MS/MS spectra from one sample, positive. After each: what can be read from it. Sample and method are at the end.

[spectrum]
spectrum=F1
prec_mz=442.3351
425.3101; 100% [C21H45O8+ (NH3 lost)] / 442.3383; 94% [precursor] / 175.1345; 18% [C9H19O3+] / 59.0525; 15% / 117.0906; 12% [C6H13O2+] / 233.1731; 7% [C12H25O4+] / 407.2421; 4%
Annotation: [M+NH4]+ of C21H44O8; probably PPG (7), CC(O)COC(C)COC(C)COC(C)COC(C)COC(C)COC(C)CO or a near isomer. (p = 0.76). Eluted at 10.4 min.
Candidates for C21H44O8 [M+NH4]+, with the chance of each: PPG (7), CC(O)COC(C)COC(C)COC(C)COC(C)COC(C)COC(C)CO (20%) | CC(O)COCC(C)OCC(C)OCC(C)OCC(C)OCC(C)OCC(C)O (7%) | OCCCOCCCOCCCOCCCOCCCOCCCOCCCO (6%) | none of these (67%)

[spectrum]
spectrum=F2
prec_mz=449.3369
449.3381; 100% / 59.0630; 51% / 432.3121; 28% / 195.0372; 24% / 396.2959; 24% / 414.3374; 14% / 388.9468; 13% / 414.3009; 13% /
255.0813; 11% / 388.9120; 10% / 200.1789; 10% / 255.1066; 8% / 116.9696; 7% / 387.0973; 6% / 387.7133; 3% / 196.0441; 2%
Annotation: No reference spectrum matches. No formula scored well. Precursor loses NH3 to 432.3121, H2O + NH3 to 414.3009. Eluted at 10.6 min.

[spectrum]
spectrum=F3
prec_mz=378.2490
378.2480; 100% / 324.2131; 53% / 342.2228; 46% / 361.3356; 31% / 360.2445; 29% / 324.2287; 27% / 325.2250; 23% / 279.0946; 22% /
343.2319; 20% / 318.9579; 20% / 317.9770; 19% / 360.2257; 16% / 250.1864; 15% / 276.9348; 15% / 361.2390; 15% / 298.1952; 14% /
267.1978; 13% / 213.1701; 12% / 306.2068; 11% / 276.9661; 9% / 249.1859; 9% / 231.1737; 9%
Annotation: Best ion formula, uncertain: C18H36NO7+. Eluted at 10.7 min.

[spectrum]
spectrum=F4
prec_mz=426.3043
426.3094; 100% [precursor] / 409.2795; 74% [C20H41O8+ (NH3 lost)] / 101.0606; 40% [C5H9O2+] / 217.1437; 13% [C11H21O4+] / 159.1021; 8% [C8H15O3+] / 382.1727; 7% / 366.1586; 6% / 346.1510; 6% /
117.0908; 6% [C6H13O2+] / 409.3357; 5% / 175.1313; 5% [C9H19O3+] / 87.0466; 5% / 409.3594; 5% / 275.1747; 4% / 391.2298; 4% / 390.1425; 4% /
133.1022; 4% [C10H13+] / 409.2462; 3% / 59.0544; 3% / 59.0635; 3% / 365.9605; 3%
Annotation: Best ion formula, uncertain: C20H44NO8+. (p = 0.57). Eluted at 10.9 min.
Candidates for C20H40O8 [M+NH4]+, with the chance of each: CC(=O)OCC(C)OCC(C)OCC(C)OCC(C)OCC(C)OCC(C)O (in silico) (11%) | none of these (89%)

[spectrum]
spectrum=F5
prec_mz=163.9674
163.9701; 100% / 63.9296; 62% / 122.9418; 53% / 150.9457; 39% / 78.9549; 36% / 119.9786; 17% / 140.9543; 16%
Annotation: Likely inorganic or metal-containing ion. (p = 0.80). Eluted at 11.2 min.

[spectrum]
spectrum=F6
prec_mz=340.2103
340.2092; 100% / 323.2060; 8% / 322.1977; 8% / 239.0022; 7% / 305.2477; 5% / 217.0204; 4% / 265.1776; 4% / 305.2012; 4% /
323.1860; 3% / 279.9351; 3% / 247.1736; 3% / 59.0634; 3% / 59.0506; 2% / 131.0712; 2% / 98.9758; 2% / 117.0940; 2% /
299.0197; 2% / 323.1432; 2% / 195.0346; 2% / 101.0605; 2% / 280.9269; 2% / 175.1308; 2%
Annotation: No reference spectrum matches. No formula scored well. Precursor loses NH3 to 323.1860, C2H5NO2 to 265.1776. Low-mass fragments fit 59.0506 C3H7O+. Eluted at 11.6 min.

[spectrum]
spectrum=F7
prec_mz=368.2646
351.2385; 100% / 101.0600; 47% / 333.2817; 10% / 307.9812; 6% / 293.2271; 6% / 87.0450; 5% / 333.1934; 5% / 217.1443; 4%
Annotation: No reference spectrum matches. Ranked ion formulas (unconfirmed): C17H38NO7+, score 0.53. The first would be C17H34O7 as [M+NH4]+. Assuming C17H38NO7+: peaks explained: 351.2385 C17H35O7+, 101.0600 C5H9O2+, 87.0450 C4H7O2+. Precursor loses NH3 to 351.2385. Eluted at 12.3 min.

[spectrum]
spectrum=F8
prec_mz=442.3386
442.3362; 100% [precursor] / 425.3111; 82% [C21H45O8+ (NH3 lost)] / 175.1325; 12% [C9H19O3+] / 59.0512; 11% / 117.0907; 10% [C6H13O2+] / 233.1744; 7% [C12H25O4+] / 382.1912; 4% / 357.1518; 3%
Annotation: [M+NH4]+ of C21H44O8; probably PPG (7), CC(O)COC(C)COC(C)COC(C)COC(C)COC(C)COC(C)CO or a near isomer. Likely class: Organooxygen compounds. (p = 0.77). Eluted at 13.1 min.
Candidates for C21H44O8 [M+NH4]+, with the chance of each: PPG (7), CC(O)COC(C)COC(C)COC(C)COC(C)COC(C)COC(C)CO (21%) | CC(O)COCC(C)OCC(C)OCC(C)OCC(C)OCC(C)OCC(C)O (7%) | OCCCOCCCOCCCOCCCOCCCOCCCOCCCO (6%) | none of these (66%)

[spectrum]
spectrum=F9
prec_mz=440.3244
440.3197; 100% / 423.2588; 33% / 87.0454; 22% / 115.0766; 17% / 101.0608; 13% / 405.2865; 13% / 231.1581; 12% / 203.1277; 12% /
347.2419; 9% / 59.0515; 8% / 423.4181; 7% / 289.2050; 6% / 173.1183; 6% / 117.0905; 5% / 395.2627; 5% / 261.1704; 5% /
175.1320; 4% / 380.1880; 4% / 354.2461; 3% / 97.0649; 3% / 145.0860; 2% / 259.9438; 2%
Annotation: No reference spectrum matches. No formula scored well. Precursor loses H2O + NH3 to 405.2865. Low-mass fragments fit 115.0766 C6H11O2+, 101.0608 C5H9O2+, 87.0454 C4H7O2+. Eluted at 13.6 min.

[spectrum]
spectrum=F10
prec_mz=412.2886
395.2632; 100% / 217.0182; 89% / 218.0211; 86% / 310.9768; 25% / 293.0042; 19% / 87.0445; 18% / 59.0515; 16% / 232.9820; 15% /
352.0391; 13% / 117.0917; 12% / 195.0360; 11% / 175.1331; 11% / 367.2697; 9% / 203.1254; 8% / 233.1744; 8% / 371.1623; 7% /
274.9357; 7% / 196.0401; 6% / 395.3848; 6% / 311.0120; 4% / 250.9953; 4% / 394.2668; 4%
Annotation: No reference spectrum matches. No formula scored well. Precursor loses NH3 to 395.2632. Low-mass fragments fit 87.0445 C4H7O2+. Eluted at 15.0 min.

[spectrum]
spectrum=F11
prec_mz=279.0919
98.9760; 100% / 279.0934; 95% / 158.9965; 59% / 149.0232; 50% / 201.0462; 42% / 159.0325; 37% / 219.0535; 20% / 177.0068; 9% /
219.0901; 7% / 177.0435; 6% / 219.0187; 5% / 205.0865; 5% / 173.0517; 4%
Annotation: Likely metal adduct ion. (p = 0.56). Eluted at 15.9 min.

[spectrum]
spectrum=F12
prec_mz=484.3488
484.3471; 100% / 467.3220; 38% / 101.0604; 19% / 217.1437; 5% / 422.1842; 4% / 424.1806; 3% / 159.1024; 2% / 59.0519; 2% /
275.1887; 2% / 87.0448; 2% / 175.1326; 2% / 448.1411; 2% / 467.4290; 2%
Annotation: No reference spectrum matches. Ranked ion formulas (unconfirmed): C23H50NO9+, score 0.48. Precursor loses NH3 to 467.3220. Eluted at 16.3 min.

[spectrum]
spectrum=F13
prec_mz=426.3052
426.3047; 100% [precursor] / 409.2803; 69% [C20H41O8+ (NH3 lost)] / 101.0602; 32% [C5H9O2+] / 217.1418; 4% [C11H21O4+] / 409.3705; 4% / 175.1349; 4% / 87.0452; 4% [C4H7O2+] / 409.2173; 4% /
354.8677; 4% / 159.1001; 3% [C8H15O3+] / 336.8684; 3% / 409.2361; 3% / 408.2313; 3% / 59.0524; 3% / 233.1760; 3% [C12H25O4+ (C8H19NO4 lost)]
Annotation: Best ion formula, uncertain: C20H44NO8+. (p = 0.57). Eluted at 16.6 min.
Candidates for C20H40O8 [M+NH4]+, with the chance of each: CC(=O)OCC(C)OCC(C)OCC(C)OCC(C)OCC(C)OCC(C)O (in silico) (11%) | none of these (89%)

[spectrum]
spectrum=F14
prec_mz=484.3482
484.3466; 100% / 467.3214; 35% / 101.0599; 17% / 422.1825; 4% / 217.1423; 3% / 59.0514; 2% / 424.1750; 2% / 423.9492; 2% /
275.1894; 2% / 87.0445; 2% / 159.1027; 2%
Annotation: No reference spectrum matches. No formula scored well. Precursor loses NH3 to 467.3214. Low-mass fragments fit 87.0445 C4H7O2+. Eluted at 17.7 min.

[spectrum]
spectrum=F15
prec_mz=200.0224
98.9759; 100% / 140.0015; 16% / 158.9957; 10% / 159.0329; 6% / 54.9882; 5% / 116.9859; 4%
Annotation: Reads as calcium adduct ion (CaC6H10NO4+). (p = 0.80). Eluted at 18.8 min.

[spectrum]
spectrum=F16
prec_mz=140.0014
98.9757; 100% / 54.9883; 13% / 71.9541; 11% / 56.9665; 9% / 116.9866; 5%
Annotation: Likely inorganic or metal-containing ion. (p = 0.80). Eluted at 18.9 min.

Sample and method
Species: Homo sapiens
Run details: method: positive mode; run type: standard; material: lipid standards
Title: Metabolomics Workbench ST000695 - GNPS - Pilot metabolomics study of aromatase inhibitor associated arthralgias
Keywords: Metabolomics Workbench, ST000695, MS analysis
